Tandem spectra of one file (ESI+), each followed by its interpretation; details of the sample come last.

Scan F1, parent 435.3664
strong (>30%): 133.085 89.059
medium (5-30%): 239.147 [C10H23O6+] 195.122 [C8H19O5+] 177.111 151.096 [C6H15O4+] 107.069 [C4H11O3+] 97.100 [C7H13+] 85.100 [C6H13+] 71.085 [C5H11+] 57.069 [C4H9+]
weak (<5%): 417.271 134.088 117.054 95.084 83.085 [C6H11+] 73.064 69.069
-> [M+H]+ of C24H50O6; a weak lead is CCCCCCCCCCCCCCOCCOCCOCCOCCOCCO or something close to it. Class: Organooxygen compounds. Observed at 643 s.
Chance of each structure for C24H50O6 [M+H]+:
  CCCCCCCCCCCCCCOCCOCCOCCOCCOCCO, p=53%
  not listed, p=47%

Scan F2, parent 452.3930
strong (>30%): 239.147 [C10H23O6+] 133.085 89.059
medium (5-30%): 434.310 420.299 195.122 [C8H19O5+] 177.112 151.096 [C6H15O4+] 117.091 [C6H13O2+] 107.085 [C8H11+] 85.100 [C6H13+] 81.069 [C6H9+] 71.085 [C5H11+] 66.976 57.070 [C4H9+]
weak (<5%): 326.717 109.101 [C8H13+] 83.085 [C6H11+]
-> Likely CCCCCCCCCCCCCCOCCOCCOCCOCCOCCO or a close isomer (C24H50O6, [M+NH4]+). Observed at 643 s.
Chance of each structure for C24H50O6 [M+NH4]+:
  CCCCCCCCCCCCCCOCCOCCOCCOCCOCCO, p=72%
  not listed, p=28%

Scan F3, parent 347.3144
strong (>30%): 151.096 [C6H15O4+] 89.059
medium (5-30%): 133.085 107.069 [C4H11O3+] 85.100 [C6H13+] 71.085 [C5H11+] 57.069 [C4H9+]
weak (<5%): 329.276 315.231 193.121 149.131 135.116 130.085 123.116 121.100 109.100 97.100 95.085
-> [M+H]+ of C20H42O4; a weak lead is 2-[2-(2-tetradecoxyethoxy)ethoxy]ethanol, CCCCCCCCCCCCCCOCCOCCOCCO or something close to it. Observed at 644 s.
Chance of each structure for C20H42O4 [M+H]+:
  2-[2-(2-tetradecoxyethoxy)ethoxy]ethanol, CCCCCCCCCCCCCCOCCOCCOCCO, p=70%
  not listed, p=30%

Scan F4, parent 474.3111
strong (>30%): 362.185 [C20H29NO3P+]
medium (5-30%): 418.248 [C24H37NO3P+] 306.123 [C16H21NO3P+] 174.103
-> Best ion formula, uncertain: C28H45NO3P+. Class: Benzene and substituted derivatives. Observed at 647 s.
Chance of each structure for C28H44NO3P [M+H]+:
  CC(C)(C)c1ccc(OP(N)(=O)Oc2ccc(C(C)(C)C)cc2C(C)(C)C)c(C(C)(C)C)c1 (in silico), p=18%
  not listed, p=82%

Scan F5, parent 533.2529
strong (>30%): 533.251 [C33H33N4O3+ (precursor)] 515.241 [C33H31N4O2+]
medium (5-30%): 516.244
weak (<5%): 518.227 517.248 506.262 505.259 489.264 461.227
-> Best ion formula, uncertain: C33H33N4O3+. Observed at 648 s.

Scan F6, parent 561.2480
strong (>30%): 561.246 [C34H33N4O4+ (precursor)]
medium (5-30%): 533.251 [C33H33N4O3+]
weak (<5%): 546.219 534.249 531.228 530.227 [C33H30N4O3+•] 529.222 518.228 505.252 502.238 501.227 490.188 473.226 277.177 149.131 137.058 [C8H9O2+] 109.100 [C8H13+] 95.084
-> Best ion formula, uncertain: C34H33N4O4+. Observed at 656 s.

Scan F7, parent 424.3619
strong (>30%): 406.315 133.085 89.059
medium (5-30%): 363.308 [C20H43O5+] 239.148 [C10H23O6+] 197.020 177.111 172.903 141.114 109.101 [C8H13+] 85.101 [C6H13+] 83.085 [C6H11+] 71.085 [C5H11+]
-> [M+NH4]+ of C22H46O6; a weak lead is Laureth-5, CCCCCCCCCCCCOCCOCCOCCOCCOCCO or something close to it. Observed at 658 s.
Chance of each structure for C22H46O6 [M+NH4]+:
  Laureth-5, CCCCCCCCCCCCOCCOCCOCCOCCOCCO, p=66%
  CCCCCCC(C)CCCCOCCOCCOCCOCCOCCO, p=4%
  CCCCCCCC(C)CCCOCCOCCOCCOCCOCCO, p=3%
  not listed, p=27%

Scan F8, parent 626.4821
strong (>30%): 131.069 [C6H11O3+] 117.090 [C6H13O2+] 71.085 [C5H11+]
medium (5-30%): 113.132 [C8H17+] 111.116 [C8H15+] 97.100 [C7H13+] 83.085 [C6H11+] 73.064 [C4H9O+] 59.049 [C3H7O+] 57.069 [C4H9+]
weak (<5%): 171.173 [C11H23O+] 133.085 101.095 [C6H13O+] 99.080 89.059 87.043 85.101 69.069 [C5H9+]
-> [M+NH4]+ of C32H64O10; a weak lead is CCCCCCCCCCCCCCCC(=O)OCCOCCOCCOCCOCCOCCOCCOCCO or something close to it. This scan alone may not settle the call. Observed at 659 s.
Chance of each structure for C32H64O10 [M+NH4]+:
  CCCCCCCCCCCCCCCC(=O)OCCOCCOCCOCCOCCOCCOCCOCCO, p=69%
  not listed, p=31%

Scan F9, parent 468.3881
strong (>30%): 133.085 89.059
medium (5-30%): 283.174 [C12H27O7+] 257.246 [C16H33O2+] 177.111 85.100 [C6H13+] 71.085 [C5H11+] 57.069 [C4H9+]
weak (<5%): 239.147 [C10H23O6+] 195.122 169.195 117.090 [C6H13O2+] 113.132 111.116 107.069 99.116 97.100 73.064
-> Likely formula C24H50O7 ([M+NH4]+, ion C24H54NO7+). Observed at 662 s.
Chance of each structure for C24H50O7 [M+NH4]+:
  Hexaethylene glycol monododecyl ether, CCCCCCCCCCCCOCCOCCOCCOCCOCCOCCO, p=38%
  CCCCCCCCCCC(C)OCCOCCOCCOCCOCCOCCO (in silico), p=5%
  not listed, p=57%

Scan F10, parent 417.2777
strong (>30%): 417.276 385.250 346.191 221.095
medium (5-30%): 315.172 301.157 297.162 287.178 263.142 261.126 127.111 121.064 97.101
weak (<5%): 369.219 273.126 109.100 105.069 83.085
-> Tentative formulas, best first: C29H37O2+ (96% of fragment height). Under C29H37O2+: fragments: 385.250 C28H33O+, 369.219 C27H29O+, 315.172 C23H23O+, 301.157 C22H21O+, 287.178 C22H23+, 263.142 C19H19O+, 261.126 C19H17O+, 221.095 C16H13O+, 127.111 C8H15O+, 121.064 C8H9O+, 109.100 C8H13+, 105.069 C8H9+, 97.101 C7H13+, 83.085 C6H11+. Losses from the precursor: CH4O to 385.250. Observed at 663 s.

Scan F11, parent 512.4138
strong (>30%): 133.085 [C6H13O3+] 89.059 [C4H9O2+]
medium (5-30%): 177.111 [C8H17O4+] 117.090 [C6H13O2+] 85.100 [C6H13+] 71.085 [C5H11+] 57.069 [C4H9+]
weak (<5%): 327.200 [C14H31O8+] 283.174 257.246 [C16H33O2+] 134.088 130.085 111.116 107.069 99.116 97.100 [C7H13+] 87.043 73.064
-> [M+NH4]+ of C26H54O8; a weak lead is Dodecylheptaglycol, CCCCCCCCCCCCOCCOCCOCCOCCOCCOCCOCCO or something close to it. Observed at 664 s.
Chance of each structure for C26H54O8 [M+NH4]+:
  Dodecylheptaglycol, CCCCCCCCCCCCOCCOCCOCCOCCOCCOCCOCCO, p=69%
  not listed, p=31%

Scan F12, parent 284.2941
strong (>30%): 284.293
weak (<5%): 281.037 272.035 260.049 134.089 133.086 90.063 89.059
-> The ion is C18H38NO+. This scan alone may not settle the call. Observed at 666 s.

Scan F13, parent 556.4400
strong (>30%): 133.085 [C6H13O3+] 89.059 [C4H9O2+]
medium (5-30%): 177.111 [C8H17O4+] 117.090 [C6H13O2+] 85.100 [C6H13+] 73.064 [C4H9O+] 71.085 [C5H11+] 57.069 [C4H9+]
weak (<5%): 257.246 [C16H33O2+] 221.137 169.193 131.069 130.085 111.116 [C8H15+] 107.069 [C4H11O3+] 99.116 97.100 87.043 [C4H7O2+]
-> [M+NH4]+ of C28H58O9; a weak lead is Octaethylene glycol monododecyl ether, CCCCCCCCCCCCOCCOCCOCCOCCOCCOCCOCCOCCO or something close to it. Observed at 667 s.
Chance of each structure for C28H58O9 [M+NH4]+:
  Octaethylene glycol monododecyl ether, CCCCCCCCCCCCOCCOCCOCCOCCOCCOCCOCCOCCO, p=57%
  not listed, p=43%

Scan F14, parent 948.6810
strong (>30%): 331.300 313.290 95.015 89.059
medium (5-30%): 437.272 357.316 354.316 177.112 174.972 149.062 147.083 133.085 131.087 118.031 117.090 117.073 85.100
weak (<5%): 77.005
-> Small ions: 133.085 C6H13O3+, 117.090 C6H13O2+, 89.059 C4H9O2+, 85.100 C6H13+. Possible markers: 133.085 (polyethylene glycol unit), 89.059 (polyethylene glycol unit). Observed at 668 s.

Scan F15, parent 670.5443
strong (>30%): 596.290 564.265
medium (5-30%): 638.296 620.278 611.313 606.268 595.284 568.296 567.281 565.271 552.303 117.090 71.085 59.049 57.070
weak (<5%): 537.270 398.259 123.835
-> Best ion formula, uncertain: C35H76NO10+. This scan alone may not settle the call. Some main peaks are unassigned, so the spectrum may be mixed. Observed at 668 s.

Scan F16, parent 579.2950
strong (>30%): 579.293 [C35H39N4O4+ (precursor)] 547.267 [C34H35N4O3+] 503.278 [C33H35N4O+]
medium (5-30%): 548.273 519.273 [C33H35N4O2+] 488.254 487.248
weak (<5%): 561.278 551.251 523.264 520.284 515.238 506.260 504.278 492.205 472.258 85.101 71.085
-> Best ion formula, uncertain: C35H39N4O4+. Observed at 670 s.
Chance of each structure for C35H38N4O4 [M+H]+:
  C=Cc1c2[nH]c(c1C)C=C1NC(=C3c4[nH]c(c(C)c4C(=O)C3C(=O)OC)C=c3[nH]c(c(C)c3CC)=C2)C(CCC=O)C1C, p=19%
  C=Cc1c2[nH]c(c1C)C=C1NC(=C3c4[nH]c(c(C)c4C(=O)C3C(=O)OC)C=c3[nH]c(c(C=O)c3CC)=C2)C(CCC)C1C, p=13%
  C=Cc1c(C)c2cc3nc(cc4nc(cc5[nH]c(cc1[nH]2)c(C)c5CC)C(C)=C4CCC(=O)OC)C(CCC(=O)O)=C3C, p=5%
  CCc1c(C)c2cc3[nH]c(cc4nc(c5c6nc(cc1[nH]2)C(C)=C6CC5)C(CCC(=O)OC)C4C)c(C)c3C=CC(=O)O, p=3%
  not listed, p=60%

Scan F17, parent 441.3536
strong (>30%): 441.354 [C24H50NaO5+ (precursor)]
weak (<5%): 431.995 423.365 409.304 301.214 225.219 [C15H29O+] 189.090 161.132 [C12H17+] 135.116 [C10H15+] 121.100 [C9H13+] 111.116 [C8H15+] 109.100 [C8H13+] 97.100 [C7H13+] 95.084 [C7H11+] 85.100 [C6H13+] 83.085 [C6H11+] 81.069 [C6H9+] 69.069 [C5H9+]
-> Likely formula C24H50O5 ([M+Na]+, ion C24H50NaO5+). Another ion of the same compound would help confirm this. Observed at 671 s.

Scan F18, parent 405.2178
strong (>30%): 405.216 [C23H34O4P+ (precursor)] 335.139 [C18H24O4P+] 265.061 [C13H14O4P+]
medium (5-30%): 336.142 266.064 71.085 [C5H11+]
-> Likely formula C23H33O4P ([M+H]+, ion C23H34O4P+). Class: Organic phosphoric acids and derivatives. Observed at 674 s.
Chance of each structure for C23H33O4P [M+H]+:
  CCC(C)(C)c1ccc(OP(=O)(OC)Oc2ccc(C(C)(C)CC)cc2)cc1 (in silico), p=17%
  not listed, p=83%

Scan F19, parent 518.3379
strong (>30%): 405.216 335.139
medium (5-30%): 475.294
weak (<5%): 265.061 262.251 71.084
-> Tentative formulas, best first: C30H49NO4P+ (95% of fragment height). Observed at 675 s.

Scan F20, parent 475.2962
strong (>30%): 405.217 [C23H34O4P+] 335.139 [C18H24O4P+]
medium (5-30%): 265.061 [C13H14O4P+]
weak (<5%): 419.218 259.108 189.030 71.085
-> Best ion formula, uncertain: C28H44O4P+. Observed at 676 s.

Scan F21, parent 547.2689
strong (>30%): 547.267 [C34H35N4O3+ (precursor)]
weak (<5%): 533.246 532.244 [C33H32N4O3+•] 520.276 519.272 [C33H35N4O2+] 518.260 517.254 516.247 [C33H32N4O2+•] 515.241 [C33H31N4O2+] 505.251 504.248 [C32H32N4O2+•] 491.240 [C31H31N4O2+] 488.257 487.248 476.209 [C34H26N3+]
-> Best ion formula, uncertain: C34H35N4O3+. Observed at 678 s.
Chance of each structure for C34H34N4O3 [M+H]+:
  C=CC1=C(C)C2=NC1=CC1=NC(=CC3=C(C)C4=C(O)C5(OC)C(=O)CCC6C(=C5C4=N3)NC(=C2)C6C)C(CC)=C1C, p=45%
  not listed, p=55%

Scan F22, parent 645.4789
strong (>30%): 645.478 [C36H66N2NaO6+ (precursor)] 557.425 [C32H58N2NaO4+] 359.301 [C21H40N2NaO+]
medium (5-30%): 603.467 [C34H64N2NaO5+] 558.428 360.308 [C20H42NO4+]
weak (<5%): 604.469 516.415 515.413 436.244 435.243 [C21H36N2NaO6+] 405.306 [C22H42N2NaO3+] 361.292 347.193 345.287 317.291 282.175 281.170 [C14H26NaO4+]
-> Likely formula C36H66N2O6 ([M+Na]+, ion C36H66N2NaO6+). Observed at 685 s.

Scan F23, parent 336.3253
strong (>30%): 336.324 [C22H42NO+ (precursor)] 319.298 [C22H39O+] 301.288 [C22H37+]
medium (5-30%): 320.301 175.147 [C13H19+] 149.132 [C11H17+] 147.116 [C11H15+] 137.132 [C10H17+] 135.116 [C10H15+] 123.116 [C9H15+] 121.100 [C9H13+] 114.091 [C6H12NO+] 111.116 [C8H15+] 109.100 [C8H13+] 97.100 [C7H13+] 95.085 [C7H11+] 83.085 [C6H11+] 81.069 [C6H9+]
-> Tentatively the lipid FA 22:2 amide (C22H41NO, [M+H]+). Observed at 686 s.

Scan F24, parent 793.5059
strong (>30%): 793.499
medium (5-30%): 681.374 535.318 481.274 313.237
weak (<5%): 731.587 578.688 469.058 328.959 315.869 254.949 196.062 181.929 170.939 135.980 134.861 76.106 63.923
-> Best ion formula, uncertain: C42H74NaO12+. Another ion of the same compound would help confirm this. Observed at 687 s.

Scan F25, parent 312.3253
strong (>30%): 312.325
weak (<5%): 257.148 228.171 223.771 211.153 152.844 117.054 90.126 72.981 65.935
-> The ion is C20H42NO+. This scan alone may not settle the call. Observed at 687 s.

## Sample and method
Source given for the study: environmental samples
MS platform: LTQ Orbitrap Elite
Study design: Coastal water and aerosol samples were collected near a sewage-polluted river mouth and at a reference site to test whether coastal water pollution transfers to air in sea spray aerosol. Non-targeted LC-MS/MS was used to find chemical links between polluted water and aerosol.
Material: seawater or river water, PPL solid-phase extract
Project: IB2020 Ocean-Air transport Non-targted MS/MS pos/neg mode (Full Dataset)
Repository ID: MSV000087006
